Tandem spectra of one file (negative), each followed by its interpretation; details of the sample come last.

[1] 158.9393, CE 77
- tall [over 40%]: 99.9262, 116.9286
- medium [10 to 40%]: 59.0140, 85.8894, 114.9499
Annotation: Reads as inorganic or metal-containing ion. (p = 0.80). It comes off at 736 s.

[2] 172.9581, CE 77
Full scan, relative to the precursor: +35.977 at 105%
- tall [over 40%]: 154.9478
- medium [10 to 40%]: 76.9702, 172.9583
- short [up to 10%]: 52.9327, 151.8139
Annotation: Reads as inorganic or metal-containing ion. (p = 0.65). It comes off at 729 s.

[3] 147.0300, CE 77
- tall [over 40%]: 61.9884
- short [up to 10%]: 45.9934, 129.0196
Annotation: Ion formula C5H7O5-; adduct and structure open. Much of the strong signal is not assigned to this ion. The spectrum may be mixed. It comes off at 733 s.

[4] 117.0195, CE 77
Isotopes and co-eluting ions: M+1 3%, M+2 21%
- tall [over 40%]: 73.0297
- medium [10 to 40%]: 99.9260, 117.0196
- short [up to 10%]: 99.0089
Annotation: Precursor loses CO2 to 73.0297. Tentatively Succinic acid, O=C(O)CCC(=O)O (C4H6O4, [M-H]-). (p = 0.60). It comes off at 736 s.
Possible structures for C4H6O4 [M-H]- (probability): 60% Succinic acid, O=C(O)CCC(=O)O; 40% not listed

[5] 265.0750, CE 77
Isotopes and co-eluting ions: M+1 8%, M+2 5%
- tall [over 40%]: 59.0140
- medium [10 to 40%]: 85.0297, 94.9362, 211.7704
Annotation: Best ion formula, uncertain: C10H17O6S-. A better scan would help confirm this. (p = 0.84). It comes off at 731 s.

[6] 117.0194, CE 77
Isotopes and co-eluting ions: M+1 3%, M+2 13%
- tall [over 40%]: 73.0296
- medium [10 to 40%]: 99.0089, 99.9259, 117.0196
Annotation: Precursor loses H2O to 99.0089, CO2 to 73.0296. Tentatively Succinic acid, O=C(O)CCC(=O)O (C4H6O4, [M-H]-). (p = 0.60). It comes off at 733 s.
Possible structures for C4H6O4 [M-H]- (probability): 60% Succinic acid, O=C(O)CCC(=O)O; 40% not listed

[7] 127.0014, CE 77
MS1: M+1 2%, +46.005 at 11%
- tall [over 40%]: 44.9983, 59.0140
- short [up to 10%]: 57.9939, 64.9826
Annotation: Likely salt cluster ion: C3H4O4Na-. (p = 0.97). It comes off at 729 s.

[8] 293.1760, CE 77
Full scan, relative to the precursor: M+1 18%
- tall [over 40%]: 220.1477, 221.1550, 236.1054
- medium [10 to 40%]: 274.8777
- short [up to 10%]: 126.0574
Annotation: Tentative formulas, best first: C17H25O4- (79% of fragment height). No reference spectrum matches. It comes off at 734 s.

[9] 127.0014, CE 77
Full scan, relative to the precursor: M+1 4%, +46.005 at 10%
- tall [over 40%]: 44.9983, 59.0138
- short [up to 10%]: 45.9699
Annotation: Likely salt cluster ion: C3H4O4Na-. (p = 0.97). It comes off at 736 s.

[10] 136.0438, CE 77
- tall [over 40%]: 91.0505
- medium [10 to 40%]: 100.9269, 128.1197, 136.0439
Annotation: Best ion formula, uncertain: C4H10NO2S-. A better scan would help confirm this. It comes off at 731 s.

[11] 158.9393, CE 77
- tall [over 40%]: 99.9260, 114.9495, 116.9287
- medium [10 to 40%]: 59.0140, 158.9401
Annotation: Reads as inorganic or metal-containing ion. (p = 0.80). It comes off at 732 s.

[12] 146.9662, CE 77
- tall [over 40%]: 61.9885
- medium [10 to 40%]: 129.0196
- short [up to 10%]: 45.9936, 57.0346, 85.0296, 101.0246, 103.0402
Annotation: Formula: undetermined. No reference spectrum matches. It comes off at 737 s.

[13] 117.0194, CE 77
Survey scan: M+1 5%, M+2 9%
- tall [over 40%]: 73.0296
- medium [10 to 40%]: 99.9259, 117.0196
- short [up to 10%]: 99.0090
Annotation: Precursor loses CO2 to 73.0296. Tentatively Succinic acid, O=C(O)CCC(=O)O (C4H6O4, [M-H]-). (p = 0.60). It comes off at 730 s.
Possible structures for C4H6O4 [M-H]- (probability): 60% Succinic acid, O=C(O)CCC(=O)O; 40% not listed

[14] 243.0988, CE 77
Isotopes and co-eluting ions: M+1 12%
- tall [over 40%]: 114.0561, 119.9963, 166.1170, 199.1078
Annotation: Precursor loses CO2 to 199.1078, C5H7NO3 to 114.0561. Ion formula C10H15N2O5-; adduct and structure open. A better scan would help confirm this. It comes off at 735 s.

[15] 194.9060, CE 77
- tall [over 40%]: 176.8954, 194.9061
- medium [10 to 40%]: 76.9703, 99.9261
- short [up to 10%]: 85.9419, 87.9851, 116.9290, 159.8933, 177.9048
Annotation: Reads as inorganic or metal-containing ion. (p = 0.80). It comes off at 734 s.

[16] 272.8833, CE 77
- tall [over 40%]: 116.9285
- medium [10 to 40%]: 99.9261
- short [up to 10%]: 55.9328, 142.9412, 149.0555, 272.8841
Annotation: Reads as inorganic or metal-containing ion. (p = 0.65). It comes off at 731 s.

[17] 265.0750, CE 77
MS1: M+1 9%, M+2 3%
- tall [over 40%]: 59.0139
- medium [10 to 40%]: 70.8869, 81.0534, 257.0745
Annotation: Best ion formula, uncertain: C10H17O6S-. A better scan would help confirm this. (p = 0.84). It comes off at 734 s.

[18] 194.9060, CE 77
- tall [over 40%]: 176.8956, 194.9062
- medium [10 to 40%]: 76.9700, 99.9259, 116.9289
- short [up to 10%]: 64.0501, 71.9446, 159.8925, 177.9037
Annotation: Reads as inorganic or metal-containing ion. (p = 0.80). It comes off at 730 s.

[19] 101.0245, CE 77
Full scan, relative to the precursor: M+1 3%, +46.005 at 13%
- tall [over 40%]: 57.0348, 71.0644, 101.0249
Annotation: Precursor loses CO2 to 57.0348. Ion C4H5O3-, likely [M-H]- of C4H6O3; structure open. A better scan would help confirm this. (p = 0.76). It comes off at 728 s.
Possible structures for C4H6O3 [M-H]- (probability): 14% Acetoacetic acid, CC(=O)CC(=O)O; 12% Succinic acid semialdehyde, O=CCCC(=O)O; 4% 2-hydroxy-2-butenoic acid, CC=C(O)C(=O)O; 3% Methylmalonic acid semialdehyde, CC(C=O)C(=O)O; 67% not listed

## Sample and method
Species: Escherichia coli
Mass spectrometer: Thermo Orbitrap Exploris 240
Preparation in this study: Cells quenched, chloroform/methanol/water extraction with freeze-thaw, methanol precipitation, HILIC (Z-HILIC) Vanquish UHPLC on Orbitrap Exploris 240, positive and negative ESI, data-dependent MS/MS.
Dose: 4x MIC
Material: bacterial cell pellet
Strain: clinical isolate
Time: 0 h
Dataset: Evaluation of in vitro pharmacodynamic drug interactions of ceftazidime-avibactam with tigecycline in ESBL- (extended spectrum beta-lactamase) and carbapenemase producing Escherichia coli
